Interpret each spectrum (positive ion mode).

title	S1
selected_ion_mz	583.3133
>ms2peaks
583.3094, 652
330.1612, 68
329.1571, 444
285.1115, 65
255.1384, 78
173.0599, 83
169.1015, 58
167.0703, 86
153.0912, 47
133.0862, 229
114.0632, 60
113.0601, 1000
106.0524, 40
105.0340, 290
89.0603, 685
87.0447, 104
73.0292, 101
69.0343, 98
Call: Small ions: 169.1015 C13H13+, 89.0603 C4H9O2+, 87.0447 C4H7O2+, 73.0292 C3H5O2+, 69.0343 C4H5O+. Commonly read as 89.0603 (polyethylene glycol unit), though other structures fit. RT = 12.2 min

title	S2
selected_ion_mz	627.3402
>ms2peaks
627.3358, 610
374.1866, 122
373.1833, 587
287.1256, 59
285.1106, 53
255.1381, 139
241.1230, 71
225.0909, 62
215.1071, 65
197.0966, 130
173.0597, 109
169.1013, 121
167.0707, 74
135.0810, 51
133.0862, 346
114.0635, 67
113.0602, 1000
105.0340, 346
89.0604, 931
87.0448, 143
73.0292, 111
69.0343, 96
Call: Small ions: 169.1013 C13H13+, 135.0810 C9H11O+, 113.0602 C6H9O2+, 89.0604 C4H9O2+, 87.0448 C4H7O2+, 73.0292 C3H5O2+, 69.0343 C4H5O+. Commonly read as 89.0604 (polyethylene glycol unit), though other structures fit. RT = 12.2 min

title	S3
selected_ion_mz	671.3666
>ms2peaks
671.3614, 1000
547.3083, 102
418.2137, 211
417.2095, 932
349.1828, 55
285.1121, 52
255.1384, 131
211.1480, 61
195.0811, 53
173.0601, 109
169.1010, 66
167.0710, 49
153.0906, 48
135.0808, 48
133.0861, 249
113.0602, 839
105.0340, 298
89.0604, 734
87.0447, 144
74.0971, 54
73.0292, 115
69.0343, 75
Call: Small ions: 169.1010 C13H13+, 113.0602 C6H9O2+, 89.0604 C4H9O2+, 87.0447 C4H7O2+, 74.0971 C4H12N+, 73.0292 C3H5O2+, 69.0343 C4H5O+. Commonly read as 89.0604 (polyethylene glycol unit), though other structures fit. RT = 12.1 min

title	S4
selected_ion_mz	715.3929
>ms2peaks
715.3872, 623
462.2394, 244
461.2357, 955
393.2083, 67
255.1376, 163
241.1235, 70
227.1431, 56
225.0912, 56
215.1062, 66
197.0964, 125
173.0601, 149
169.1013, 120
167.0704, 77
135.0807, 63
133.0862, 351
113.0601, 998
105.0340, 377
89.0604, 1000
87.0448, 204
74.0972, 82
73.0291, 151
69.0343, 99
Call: Small ions: 169.1013 C13H13+, 89.0604 C4H9O2+, 87.0448 C4H7O2+, 74.0972 C4H12N+, 73.0291 C3H5O2+, 69.0343 C4H5O+. Commonly read as 89.0604 (polyethylene glycol unit), though other structures fit. RT = 12.2 min

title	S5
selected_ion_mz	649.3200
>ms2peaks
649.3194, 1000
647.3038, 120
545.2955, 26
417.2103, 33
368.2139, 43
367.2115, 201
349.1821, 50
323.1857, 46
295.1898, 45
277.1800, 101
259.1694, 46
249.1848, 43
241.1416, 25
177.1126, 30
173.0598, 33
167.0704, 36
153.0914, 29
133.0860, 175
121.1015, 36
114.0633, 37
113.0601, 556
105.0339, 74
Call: Small ions: 121.1015 C9H13+. Candidate ion formulas, none certain: C32H50NaO12+ (92% of fragment height); C29H49N2O14+ (88% of fragment height). RT = 12.2 min

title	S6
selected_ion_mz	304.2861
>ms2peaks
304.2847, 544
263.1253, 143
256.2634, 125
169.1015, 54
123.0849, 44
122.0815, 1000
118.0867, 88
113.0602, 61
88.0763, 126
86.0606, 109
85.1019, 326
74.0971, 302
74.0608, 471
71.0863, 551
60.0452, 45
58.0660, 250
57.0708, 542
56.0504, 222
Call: Tentatively N,N-bis(2-hydroxyethyl)tridecan-1-amine oxide, CCCCCCCCCCCCC[N+]([O-])(CCO)CCO or a related isomer (C17H37NO3, [M+H]+). Likely class: Organonitrogen compounds. Confidence 0.51. RT = 12.2 min.
Peak formulas, by exact mass: 56.0504 = C3H6N+ | 57.0708 = C4H9+ | 58.0660 = C3H8N+ | 60.0452 = C2H6NO+ | 71.0863 = C5H11+ | 74.0608 = C3H8NO+ | 74.0971 = C4H12N+ | 85.1019 = C6H13+ | 86.0606 = C4H8NO+ | 88.0763 = C4H10NO+ | 113.0602 = C6H9O2+ | 118.0867 = C5H12NO2+ | 122.0815 = C4H12NO3+ | 256.2634 = C16H34NO+ (loss of CH4O2) | 304.2847 = C17H38NO3+ (precursor)
Chance of each structure for C17H37NO3 [M+H]+: N,N-bis(2-hydroxyethyl)tridecan-1-amine oxide, CCCCCCCCCCCCC[N+]([O-])(CCO)CCO 0.30 | something else 0.70

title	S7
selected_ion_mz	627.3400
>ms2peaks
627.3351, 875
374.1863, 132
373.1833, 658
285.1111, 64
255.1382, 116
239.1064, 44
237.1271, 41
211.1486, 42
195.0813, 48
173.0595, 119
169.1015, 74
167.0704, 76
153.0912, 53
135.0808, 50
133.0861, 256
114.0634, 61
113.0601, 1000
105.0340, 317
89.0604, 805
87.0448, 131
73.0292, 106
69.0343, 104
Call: Small ions: 169.1015 C13H13+, 89.0604 C4H9O2+, 87.0448 C4H7O2+, 73.0292 C3H5O2+, 69.0343 C4H5O+. Commonly read as 89.0604 (polyethylene glycol unit), though other structures fit. RT = 12.2 min

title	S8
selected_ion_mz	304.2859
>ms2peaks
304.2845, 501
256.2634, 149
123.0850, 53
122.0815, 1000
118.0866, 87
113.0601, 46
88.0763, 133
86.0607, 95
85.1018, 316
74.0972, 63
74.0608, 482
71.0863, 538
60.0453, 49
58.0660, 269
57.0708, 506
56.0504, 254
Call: Tentatively N,N-bis(2-hydroxyethyl)tridecan-1-amine oxide, CCCCCCCCCCCCC[N+]([O-])(CCO)CCO or a related isomer (C17H37NO3, [M+H]+). Confidence 0.51. RT = 12.3 min.
Peak formulas, by exact mass: 56.0504 = C3H6N+ | 57.0708 = C4H9+ | 58.0660 = C3H8N+ | 60.0453 = C2H6NO+ | 71.0863 = C5H11+ | 74.0608 = C3H8NO+ | 74.0972 = C4H12N+ | 85.1018 = C6H13+ | 86.0607 = C4H8NO+ | 88.0763 = C4H10NO+ | 113.0601 = C6H9O2+ | 118.0866 = C5H12NO2+ | 122.0815 = C4H12NO3+ | 256.2634 = C16H34NO+ (loss of CH4O2) | 304.2845 = C17H38NO3+ (precursor)
Chance of each structure for C17H37NO3 [M+H]+: N,N-bis(2-hydroxyethyl)tridecan-1-amine oxide, CCCCCCCCCCCCC[N+]([O-])(CCO)CCO 0.31 | something else 0.69

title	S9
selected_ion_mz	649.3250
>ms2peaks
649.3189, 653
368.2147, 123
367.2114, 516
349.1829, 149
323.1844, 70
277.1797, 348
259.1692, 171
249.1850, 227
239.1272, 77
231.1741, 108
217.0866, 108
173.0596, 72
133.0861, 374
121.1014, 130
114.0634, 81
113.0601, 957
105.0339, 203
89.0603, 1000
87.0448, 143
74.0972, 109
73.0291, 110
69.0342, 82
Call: Small ions: 121.1014 C9H13+, 89.0603 C4H9O2+, 87.0448 C4H7O2+, 74.0972 C4H12N+, 73.0291 C3H5O2+, 69.0342 C4H5O+. Commonly read as 89.0603 (polyethylene glycol unit), though other structures fit. RT = 12.1 min

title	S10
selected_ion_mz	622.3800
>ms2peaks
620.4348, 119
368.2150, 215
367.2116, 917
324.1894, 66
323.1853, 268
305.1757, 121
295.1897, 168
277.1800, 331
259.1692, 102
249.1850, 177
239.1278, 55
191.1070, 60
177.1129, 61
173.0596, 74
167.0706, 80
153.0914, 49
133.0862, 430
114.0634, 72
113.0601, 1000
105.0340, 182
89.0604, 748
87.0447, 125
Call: Small ions: 89.0604 C4H9O2+, 87.0447 C4H7O2+. Commonly read as 89.0604 (polyethylene glycol unit), though other structures fit. RT = 12.2 min

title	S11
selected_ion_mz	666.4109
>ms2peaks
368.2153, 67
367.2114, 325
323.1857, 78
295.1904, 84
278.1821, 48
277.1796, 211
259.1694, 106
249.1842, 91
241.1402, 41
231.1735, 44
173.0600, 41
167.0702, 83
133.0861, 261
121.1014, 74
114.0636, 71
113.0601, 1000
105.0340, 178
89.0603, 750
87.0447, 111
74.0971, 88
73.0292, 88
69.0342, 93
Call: Small ions: 121.1014 C9H13+, 89.0603 C4H9O2+, 87.0447 C4H7O2+, 74.0971 C4H12N+, 73.0292 C3H5O2+, 69.0342 C4H5O+. Commonly read as 89.0603 (polyethylene glycol unit), though other structures fit. RT = 12.2 min

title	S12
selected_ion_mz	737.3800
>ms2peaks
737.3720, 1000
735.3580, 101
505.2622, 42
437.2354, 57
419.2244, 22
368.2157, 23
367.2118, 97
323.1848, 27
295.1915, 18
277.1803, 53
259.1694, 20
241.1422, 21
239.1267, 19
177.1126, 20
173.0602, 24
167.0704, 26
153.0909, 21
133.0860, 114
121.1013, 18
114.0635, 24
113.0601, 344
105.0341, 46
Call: Small ions: 121.1013 C9H13+, 113.0601 C6H9O2+. RT = 12.2 min

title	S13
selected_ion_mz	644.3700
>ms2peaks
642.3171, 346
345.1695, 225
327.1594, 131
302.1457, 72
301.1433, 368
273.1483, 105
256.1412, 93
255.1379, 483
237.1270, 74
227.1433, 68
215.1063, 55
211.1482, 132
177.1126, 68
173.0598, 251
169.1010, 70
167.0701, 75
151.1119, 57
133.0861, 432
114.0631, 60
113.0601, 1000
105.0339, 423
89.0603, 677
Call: Candidate ion formulas, none certain: C29H60NO10P2+ (88% of fragment height). Top candidate: [M+H]+ of C29H59NO10P2. Assuming C29H60NO10P2+: peaks explained: 237.1270 C10H22O4P+, 227.1433 C16H19O+, 215.1063 C7H20O5P+, 211.1482 C16H19+, 177.1126 C8H17O4+, 173.0598 C11H9O2+, 169.1010 C13H13+, 167.0701 C9H11O3+, 151.1119 C10H15O+, 113.0601 C6H9O2+, 105.0339 C7H5O+, 89.0603 C4H9O2+. RT = 12.3 min

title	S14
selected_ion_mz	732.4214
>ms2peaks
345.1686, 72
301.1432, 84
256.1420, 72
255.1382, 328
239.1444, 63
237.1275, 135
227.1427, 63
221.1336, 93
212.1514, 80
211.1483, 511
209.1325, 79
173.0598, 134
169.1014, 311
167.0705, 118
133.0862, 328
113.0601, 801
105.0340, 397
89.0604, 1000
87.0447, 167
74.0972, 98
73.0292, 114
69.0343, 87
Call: Small ions: 169.1014 C13H13+, 89.0604 C4H9O2+, 87.0447 C4H7O2+, 74.0972 C4H12N+, 73.0292 C3H5O2+, 69.0343 C4H5O+. Commonly read as 89.0604 (polyethylene glycol unit), though other structures fit. RT = 12.1 min

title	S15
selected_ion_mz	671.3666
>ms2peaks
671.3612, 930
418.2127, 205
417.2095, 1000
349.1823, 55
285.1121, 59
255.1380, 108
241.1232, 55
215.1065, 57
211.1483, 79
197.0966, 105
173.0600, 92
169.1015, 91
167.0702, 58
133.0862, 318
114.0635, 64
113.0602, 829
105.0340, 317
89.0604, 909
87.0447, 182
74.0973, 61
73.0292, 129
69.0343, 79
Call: Small ions: 169.1015 C13H13+, 113.0602 C6H9O2+, 89.0604 C4H9O2+, 87.0447 C4H7O2+, 74.0973 C4H12N+, 73.0292 C3H5O2+, 69.0343 C4H5O+. Commonly read as 89.0604 (polyethylene glycol unit), though other structures fit. RT = 12.1 min

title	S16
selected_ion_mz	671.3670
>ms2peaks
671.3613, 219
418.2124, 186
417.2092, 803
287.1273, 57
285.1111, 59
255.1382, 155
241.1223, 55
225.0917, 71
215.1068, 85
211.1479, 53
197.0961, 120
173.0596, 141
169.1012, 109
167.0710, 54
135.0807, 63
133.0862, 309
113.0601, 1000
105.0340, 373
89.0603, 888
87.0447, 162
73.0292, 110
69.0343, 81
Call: Small ions: 169.1012 C13H13+, 89.0603 C4H9O2+, 87.0447 C4H7O2+, 73.0292 C3H5O2+, 69.0343 C4H5O+. Commonly read as 89.0603 (polyethylene glycol unit), though other structures fit. RT = 12.2 min

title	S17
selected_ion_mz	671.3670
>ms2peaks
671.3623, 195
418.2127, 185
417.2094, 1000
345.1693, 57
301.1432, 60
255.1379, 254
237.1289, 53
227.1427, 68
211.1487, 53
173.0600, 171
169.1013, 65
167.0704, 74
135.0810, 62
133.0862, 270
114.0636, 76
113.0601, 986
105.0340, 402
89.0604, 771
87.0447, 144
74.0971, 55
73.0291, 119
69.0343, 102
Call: Small ions: 169.1013 C13H13+, 135.0810 C9H11O+, 89.0604 C4H9O2+, 87.0447 C4H7O2+, 74.0971 C4H12N+, 73.0291 C3H5O2+, 69.0343 C4H5O+. Commonly read as 89.0604 (polyethylene glycol unit), though other structures fit. RT = 12.3 min

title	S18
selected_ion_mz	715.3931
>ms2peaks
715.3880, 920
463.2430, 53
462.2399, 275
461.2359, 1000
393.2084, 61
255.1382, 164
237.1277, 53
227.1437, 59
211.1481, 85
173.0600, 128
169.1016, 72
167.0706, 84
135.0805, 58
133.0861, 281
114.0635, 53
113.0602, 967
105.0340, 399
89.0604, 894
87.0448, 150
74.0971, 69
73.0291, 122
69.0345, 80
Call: Small ions: 169.1016 C13H13+, 113.0602 C6H9O2+, 89.0604 C4H9O2+, 87.0448 C4H7O2+, 74.0971 C4H12N+, 73.0291 C3H5O2+, 69.0345 C4H5O+. Commonly read as 89.0604 (polyethylene glycol unit), though other structures fit. RT = 12.1 min

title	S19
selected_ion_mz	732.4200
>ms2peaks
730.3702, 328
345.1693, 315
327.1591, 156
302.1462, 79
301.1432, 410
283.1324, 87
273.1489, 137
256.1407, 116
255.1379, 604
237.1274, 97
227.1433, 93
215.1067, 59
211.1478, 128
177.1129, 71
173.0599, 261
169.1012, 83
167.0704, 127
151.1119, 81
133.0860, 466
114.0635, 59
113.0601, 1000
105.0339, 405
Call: Small ions: 169.1012 C13H13+. Candidate ion formulas, none certain: C33H66NO14S+ (87% of fragment height). RT = 12.2 min

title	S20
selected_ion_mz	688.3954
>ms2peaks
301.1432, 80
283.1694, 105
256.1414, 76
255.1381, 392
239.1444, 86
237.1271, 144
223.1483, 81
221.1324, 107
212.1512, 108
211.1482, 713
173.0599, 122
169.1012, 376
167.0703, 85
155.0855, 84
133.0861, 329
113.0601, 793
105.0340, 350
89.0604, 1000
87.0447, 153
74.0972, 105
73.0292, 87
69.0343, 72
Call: Small ions: 169.1012 C13H13+, 155.0855 C12H11+, 89.0604 C4H9O2+, 87.0447 C4H7O2+, 74.0972 C4H12N+, 73.0292 C3H5O2+, 69.0343 C4H5O+. Commonly read as 89.0604 (polyethylene glycol unit), though other structures fit. RT = 12.1 min

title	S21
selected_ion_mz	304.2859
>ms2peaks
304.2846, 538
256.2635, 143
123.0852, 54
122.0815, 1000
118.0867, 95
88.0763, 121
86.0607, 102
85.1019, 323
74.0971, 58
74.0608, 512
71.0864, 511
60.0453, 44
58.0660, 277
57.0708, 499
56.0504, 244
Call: Likely formula C17H37NO3 ([M+H]+, ion C17H38NO3+). Confidence 0.80. RT = 12.3 min.
Peak formulas, by exact mass: 56.0504 = C3H6N+ | 57.0708 = C4H9+ | 58.0660 = C3H8N+ | 60.0453 = C2H6NO+ | 71.0864 = C5H11+ | 74.0608 = C3H8NO+ | 74.0971 = C4H12N+ | 85.1019 = C6H13+ | 86.0607 = C4H8NO+ | 88.0763 = C4H10NO+ | 118.0867 = C5H12NO2+ | 122.0815 = C4H12NO3+ | 256.2635 = C16H34NO+ (loss of CH4O2) | 304.2846 = C17H38NO3+ (precursor)
Chance of each structure for C17H37NO3 [M+H]+: N,N-bis(2-hydroxyethyl)tridecan-1-amine oxide, CCCCCCCCCCCCC[N+]([O-])(CCO)CCO 0.51 | CCCCCCCCCCCC(C)[N+]([O-])(CCO)CCO (in silico) 0.03 | something else 0.46

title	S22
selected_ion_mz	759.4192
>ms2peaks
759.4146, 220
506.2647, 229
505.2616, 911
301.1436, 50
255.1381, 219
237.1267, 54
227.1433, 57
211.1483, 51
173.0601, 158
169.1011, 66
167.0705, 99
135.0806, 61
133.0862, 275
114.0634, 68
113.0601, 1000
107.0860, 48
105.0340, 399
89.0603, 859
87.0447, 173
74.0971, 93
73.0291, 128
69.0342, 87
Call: Small ions: 169.1011 C13H13+, 89.0603 C4H9O2+, 87.0447 C4H7O2+, 74.0971 C4H12N+, 73.0291 C3H5O2+, 69.0342 C4H5O+. Commonly read as 89.0603 (polyethylene glycol unit), though other structures fit. RT = 12.2 min

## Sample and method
Species: Theonella swinhoei
Mass spectrometer: Q Exactive
Sample metadata: strain: yellow chemotype
Study: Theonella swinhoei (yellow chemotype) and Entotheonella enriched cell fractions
